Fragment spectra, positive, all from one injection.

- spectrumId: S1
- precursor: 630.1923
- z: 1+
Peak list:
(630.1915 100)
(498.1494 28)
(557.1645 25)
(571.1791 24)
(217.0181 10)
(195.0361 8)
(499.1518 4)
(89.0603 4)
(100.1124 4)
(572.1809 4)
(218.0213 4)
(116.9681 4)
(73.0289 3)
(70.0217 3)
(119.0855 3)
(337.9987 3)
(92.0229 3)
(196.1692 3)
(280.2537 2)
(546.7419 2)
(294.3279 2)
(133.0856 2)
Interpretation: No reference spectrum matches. Formula: undetermined. Low-mass fragments fit 119.0855 C9H11+, 100.1124 C6H14N+, 89.0603 C4H9O2+, 73.0289 C3H5O2+. Possible markers: 89.0603 (polyethylene glycol unit). RT = 4.8 min

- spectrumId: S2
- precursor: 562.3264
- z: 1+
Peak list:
(562.3270 100) (C26H54KNO7P+ (precursor))
(503.2536 40) (C23H45KO7P+ loss of C3H9N)
(86.0969 40) (C5H12N+)
(162.9552 26) (C2H5KO4P+)
(104.1074 14) (C5H14NO+)
(116.9680 9)
(195.0363 5)
(59.0611 5)
(149.0601 4) (C9H9O2+)
(89.0603 3)
(504.2570 3)
(132.0766 3)
(341.3049 3) (C21H41O3+)
(119.0858 3) (C9H11+)
(269.0629 3)
(92.0187 2)
(369.7533 2)
Interpretation: Likely the lipid LPC 18:0 (C26H54NO7P, [M+K]+). RT = 4.8 min

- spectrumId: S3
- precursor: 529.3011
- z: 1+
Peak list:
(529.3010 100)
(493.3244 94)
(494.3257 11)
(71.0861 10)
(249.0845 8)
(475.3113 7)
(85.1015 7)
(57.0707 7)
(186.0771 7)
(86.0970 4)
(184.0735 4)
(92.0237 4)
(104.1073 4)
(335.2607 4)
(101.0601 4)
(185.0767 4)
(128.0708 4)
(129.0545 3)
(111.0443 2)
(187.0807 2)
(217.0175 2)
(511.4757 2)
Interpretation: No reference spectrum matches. Formula: undetermined. Low-mass fragments fit 85.1015 C6H13+, 71.0861 C5H11+. RT = 4.8 min

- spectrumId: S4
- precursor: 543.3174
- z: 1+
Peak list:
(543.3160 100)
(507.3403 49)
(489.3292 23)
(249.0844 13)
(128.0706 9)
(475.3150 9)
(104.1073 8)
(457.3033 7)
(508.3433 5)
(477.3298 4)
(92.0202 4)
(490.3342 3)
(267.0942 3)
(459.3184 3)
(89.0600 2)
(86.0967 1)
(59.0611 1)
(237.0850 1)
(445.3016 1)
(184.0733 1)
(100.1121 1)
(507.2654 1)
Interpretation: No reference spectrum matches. Formula: undetermined. Low-mass fragments fit 128.0706 C6H10NO2+, 104.1073 C5H14NO+. Possible markers: 104.1073 (choline). RT = 4.8 min

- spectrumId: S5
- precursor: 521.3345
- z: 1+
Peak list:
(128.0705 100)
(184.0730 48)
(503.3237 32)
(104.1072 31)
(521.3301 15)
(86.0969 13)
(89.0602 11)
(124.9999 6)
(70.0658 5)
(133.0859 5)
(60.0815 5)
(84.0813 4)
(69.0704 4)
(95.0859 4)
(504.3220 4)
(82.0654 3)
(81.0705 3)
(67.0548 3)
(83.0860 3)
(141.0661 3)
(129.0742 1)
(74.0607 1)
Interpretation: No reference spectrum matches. Formula: undetermined. Low-mass fragments fit 128.0705 C6H10NO2+, 104.1072 C5H14NO+, 89.0602 C4H9O2+, 86.0969 C5H12N+. Possible markers: 104.1072 (choline). RT = 4.8 min

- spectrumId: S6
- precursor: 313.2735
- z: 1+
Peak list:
(95.0858 100) (C7H11+)
(81.0704 91) (C6H9+)
(299.2574 72)
(57.0706 70) (C4H9+)
(83.0859 70) (C6H11+)
(71.0861 69) (C5H11+)
(69.0705 68) (C5H9+)
(97.1016 66) (C7H13+)
(109.1013 61) (C8H13+)
(141.1270 50) (C9H17O+)
(67.0548 46) (C5H7+)
(123.1168 38) (C9H15+)
(253.2525 37) (C17H33O+ loss of C2H4O2)
(60.0816 28)
(111.1169 25) (C8H15+)
(263.2364 23)
(313.2749 20) (C19H37O3+ (precursor))
(245.2257 20)
(107.0855 19) (C8H11+)
(137.1322 19) (C10H17+)
(61.0403 18)
(79.0548 17) (C6H7+)
Interpretation: C19H37O3+; most likely C19H36O3 as [M+H]+. No structure assigned. Class: Fatty Acyls. RT = 4.8 min

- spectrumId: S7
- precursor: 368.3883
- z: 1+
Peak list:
(368.3881 100) (C24H50NO+ (precursor))
(128.0706 11)
(90.0552 7)
(95.0858 6) (C7H11+)
(70.0657 6) (C4H8N+)
(92.0204 6)
(109.1014 5) (C8H13+)
(69.0704 5) (C5H9+)
(71.0859 5) (C5H11+)
(350.3781 4) (C24H48N+ loss of H2O)
(104.0709 4)
(57.0706 2) (C4H9+)
(83.0859 2) (C6H11+)
(81.0704 2) (C6H9+)
(67.0547 2) (C5H7+)
(193.0208 2)
(309.2784 2)
(97.1015 2) (C7H13+)
(85.1014 1) (C6H13+)
(123.1163 1) (C9H15+)
(116.9680 1)
(328.2826 1)
Interpretation: Tentative composition C24H50NO+. This scan alone may not settle the call. RT = 4.8 min

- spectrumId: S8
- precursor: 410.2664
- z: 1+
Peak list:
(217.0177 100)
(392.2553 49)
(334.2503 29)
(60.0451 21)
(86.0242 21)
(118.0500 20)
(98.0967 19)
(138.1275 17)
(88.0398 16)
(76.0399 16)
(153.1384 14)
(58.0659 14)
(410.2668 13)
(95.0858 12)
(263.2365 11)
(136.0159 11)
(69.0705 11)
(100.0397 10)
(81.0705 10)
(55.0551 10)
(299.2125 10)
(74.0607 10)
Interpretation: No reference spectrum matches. Formula: undetermined. Low-mass fragments fit 138.1275 C9H16N+, 118.0500 C4H8NO3+, 100.0397 C4H6NO2+, 98.0967 C6H12N+, 95.0858 C7H11+, 88.0398 C3H6NO2+, 86.0242 C3H4NO2+, 81.0705 C6H9+, 76.0399 C2H6NO2+, 74.0607 C3H8NO+, 69.0705 C5H9+. RT = 4.8 min

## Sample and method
Organism or sample type: Homo sapiens
Mass spectrometer: Q-Exactive MS
Study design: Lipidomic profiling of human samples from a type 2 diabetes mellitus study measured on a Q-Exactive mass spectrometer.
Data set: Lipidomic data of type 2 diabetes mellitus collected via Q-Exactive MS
